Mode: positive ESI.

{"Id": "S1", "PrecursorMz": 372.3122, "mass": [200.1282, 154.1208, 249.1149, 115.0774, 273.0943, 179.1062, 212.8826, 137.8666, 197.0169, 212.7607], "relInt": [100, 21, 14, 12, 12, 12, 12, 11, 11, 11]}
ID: Tentative composition C21H42NO4+. A better scan would help confirm this. Confidence 0.69. RT 386 s.

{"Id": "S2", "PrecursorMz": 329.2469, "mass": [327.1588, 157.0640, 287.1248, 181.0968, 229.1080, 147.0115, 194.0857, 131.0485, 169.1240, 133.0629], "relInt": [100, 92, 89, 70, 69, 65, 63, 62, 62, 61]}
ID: Tentative composition C22H33O2+. RT 179 s.

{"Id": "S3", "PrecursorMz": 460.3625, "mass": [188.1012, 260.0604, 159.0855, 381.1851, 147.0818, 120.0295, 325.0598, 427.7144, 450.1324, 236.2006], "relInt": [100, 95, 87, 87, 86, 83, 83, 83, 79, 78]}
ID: Composition C23H51NNaO6+; not identified further. Another ion of the same compound would help confirm this. RT 397 s.

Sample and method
Source: Cyanobacteria
Instrument: maXis
Preparation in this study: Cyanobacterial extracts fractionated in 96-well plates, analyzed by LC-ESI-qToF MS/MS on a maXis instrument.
Run details: method: LC-ESI-qToF MS/MS, maXis
Dataset: Cyanobacteria
Repository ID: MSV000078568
